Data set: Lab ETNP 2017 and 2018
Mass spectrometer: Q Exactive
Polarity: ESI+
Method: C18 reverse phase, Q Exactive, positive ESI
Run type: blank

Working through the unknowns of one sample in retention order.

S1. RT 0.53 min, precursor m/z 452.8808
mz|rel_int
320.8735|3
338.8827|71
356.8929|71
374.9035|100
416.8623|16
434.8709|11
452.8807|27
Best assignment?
Reads as inorganic or metal-containing ion.

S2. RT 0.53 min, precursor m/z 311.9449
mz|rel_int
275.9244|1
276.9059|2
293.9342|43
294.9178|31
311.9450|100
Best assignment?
Reads as inorganic or metal-containing ion.

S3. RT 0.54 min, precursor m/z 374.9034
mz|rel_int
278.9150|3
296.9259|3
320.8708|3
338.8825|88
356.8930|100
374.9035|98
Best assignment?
Reads as inorganic or metal-containing ion.

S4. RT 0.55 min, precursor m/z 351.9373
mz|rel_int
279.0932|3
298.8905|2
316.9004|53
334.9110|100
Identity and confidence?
Reads as inorganic or metal-containing ion.

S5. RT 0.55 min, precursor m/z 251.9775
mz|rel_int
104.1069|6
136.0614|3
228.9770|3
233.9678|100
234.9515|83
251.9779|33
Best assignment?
Reads as inorganic or metal-containing ion.

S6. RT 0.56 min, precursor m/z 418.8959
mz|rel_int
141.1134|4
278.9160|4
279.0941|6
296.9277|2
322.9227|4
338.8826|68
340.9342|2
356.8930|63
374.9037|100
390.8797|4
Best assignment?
Reads as inorganic or metal-containing ion.

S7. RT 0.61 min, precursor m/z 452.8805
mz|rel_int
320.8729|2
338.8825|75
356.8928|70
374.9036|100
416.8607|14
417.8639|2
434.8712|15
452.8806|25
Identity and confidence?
Reads as inorganic or metal-containing ion.

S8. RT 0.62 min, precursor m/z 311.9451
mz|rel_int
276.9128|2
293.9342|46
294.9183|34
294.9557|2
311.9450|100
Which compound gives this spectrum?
Reads as inorganic or metal-containing ion.

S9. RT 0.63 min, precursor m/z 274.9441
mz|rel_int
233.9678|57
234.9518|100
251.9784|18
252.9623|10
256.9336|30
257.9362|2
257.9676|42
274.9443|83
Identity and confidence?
Reads as inorganic or metal-containing ion.

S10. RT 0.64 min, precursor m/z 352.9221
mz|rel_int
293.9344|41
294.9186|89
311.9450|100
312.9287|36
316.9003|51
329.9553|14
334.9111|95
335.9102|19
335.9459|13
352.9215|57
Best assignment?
Reads as inorganic or metal-containing ion.

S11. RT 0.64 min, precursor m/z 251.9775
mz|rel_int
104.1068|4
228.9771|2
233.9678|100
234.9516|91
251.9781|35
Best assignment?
Reads as inorganic or metal-containing ion.

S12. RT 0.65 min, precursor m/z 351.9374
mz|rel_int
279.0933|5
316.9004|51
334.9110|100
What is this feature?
Reads as inorganic or metal-containing ion.

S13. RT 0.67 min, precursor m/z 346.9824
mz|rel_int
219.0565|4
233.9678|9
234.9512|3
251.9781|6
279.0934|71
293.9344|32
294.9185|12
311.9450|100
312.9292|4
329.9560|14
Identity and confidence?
Reads as inorganic or metal-containing ion.

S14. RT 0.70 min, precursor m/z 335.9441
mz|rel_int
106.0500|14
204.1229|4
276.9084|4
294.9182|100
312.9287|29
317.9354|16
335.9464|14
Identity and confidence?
Reads as inorganic or metal-containing ion.

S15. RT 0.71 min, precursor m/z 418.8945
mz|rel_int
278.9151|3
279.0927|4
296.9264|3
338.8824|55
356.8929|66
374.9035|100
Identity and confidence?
Reads as inorganic or metal-containing ion.

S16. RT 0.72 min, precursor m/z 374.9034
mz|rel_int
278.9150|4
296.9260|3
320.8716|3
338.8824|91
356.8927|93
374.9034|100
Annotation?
Reads as inorganic or metal-containing ion.

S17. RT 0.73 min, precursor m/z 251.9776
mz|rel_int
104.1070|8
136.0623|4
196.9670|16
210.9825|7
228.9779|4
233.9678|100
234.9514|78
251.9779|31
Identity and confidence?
Reads as inorganic or metal-containing ion.

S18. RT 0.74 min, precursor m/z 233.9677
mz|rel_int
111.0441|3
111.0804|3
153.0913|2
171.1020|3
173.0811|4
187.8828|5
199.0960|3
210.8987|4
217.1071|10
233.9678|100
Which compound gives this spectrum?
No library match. No formula scored well.

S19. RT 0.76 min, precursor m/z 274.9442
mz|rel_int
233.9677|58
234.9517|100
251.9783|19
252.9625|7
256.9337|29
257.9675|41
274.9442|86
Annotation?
Reads as inorganic or metal-containing ion.

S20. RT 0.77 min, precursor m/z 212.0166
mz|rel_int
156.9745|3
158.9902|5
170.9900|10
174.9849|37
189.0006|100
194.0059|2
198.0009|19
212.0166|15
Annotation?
Likely calcium adduct ion: CaC6H10N3OS+.

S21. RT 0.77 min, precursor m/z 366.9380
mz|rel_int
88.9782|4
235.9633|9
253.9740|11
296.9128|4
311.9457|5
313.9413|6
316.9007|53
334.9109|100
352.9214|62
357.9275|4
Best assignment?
Reads as inorganic or metal-containing ion.

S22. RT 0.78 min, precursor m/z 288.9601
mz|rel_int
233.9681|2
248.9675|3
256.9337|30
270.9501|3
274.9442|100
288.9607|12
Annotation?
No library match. Candidate ion formulas, none certain: C10H7Cl2N2O2S+, score 0.80; C12H6BrN2O2+, score 0.15. If right, neutral C10H6Cl2N2O2S, [M+H]+. If C10H7Cl2N2O2S+: peaks explained: 274.9442 C9H5Cl2N2O2S+, 256.9337 C9H3Cl2N2OS+. Precursor loses CH4O to 256.9337.

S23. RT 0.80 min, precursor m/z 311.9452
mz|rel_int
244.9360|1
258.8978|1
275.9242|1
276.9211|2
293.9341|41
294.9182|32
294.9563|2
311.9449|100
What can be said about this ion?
Reads as inorganic or metal-containing ion.

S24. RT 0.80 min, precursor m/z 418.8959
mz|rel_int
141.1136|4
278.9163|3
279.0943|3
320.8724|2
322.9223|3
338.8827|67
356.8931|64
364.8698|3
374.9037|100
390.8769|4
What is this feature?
Reads as inorganic or metal-containing ion.

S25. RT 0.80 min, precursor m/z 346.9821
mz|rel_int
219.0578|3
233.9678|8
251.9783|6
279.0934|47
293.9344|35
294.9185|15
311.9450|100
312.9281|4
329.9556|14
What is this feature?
Reads as inorganic or metal-containing ion.

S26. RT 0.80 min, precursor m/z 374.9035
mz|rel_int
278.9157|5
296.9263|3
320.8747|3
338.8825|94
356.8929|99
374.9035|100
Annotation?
Reads as inorganic or metal-containing ion.

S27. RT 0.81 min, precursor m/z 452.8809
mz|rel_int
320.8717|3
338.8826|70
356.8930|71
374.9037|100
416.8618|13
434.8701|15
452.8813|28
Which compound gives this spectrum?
Reads as inorganic or metal-containing ion.

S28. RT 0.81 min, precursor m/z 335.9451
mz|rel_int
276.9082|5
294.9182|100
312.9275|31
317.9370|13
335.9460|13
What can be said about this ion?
Reads as inorganic or metal-containing ion.

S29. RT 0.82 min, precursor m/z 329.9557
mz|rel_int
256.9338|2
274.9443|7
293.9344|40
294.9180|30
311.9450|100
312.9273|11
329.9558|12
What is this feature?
Reads as inorganic or metal-containing ion.

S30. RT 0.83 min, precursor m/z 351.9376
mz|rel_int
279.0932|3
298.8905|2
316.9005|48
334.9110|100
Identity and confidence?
Reads as inorganic or metal-containing ion.
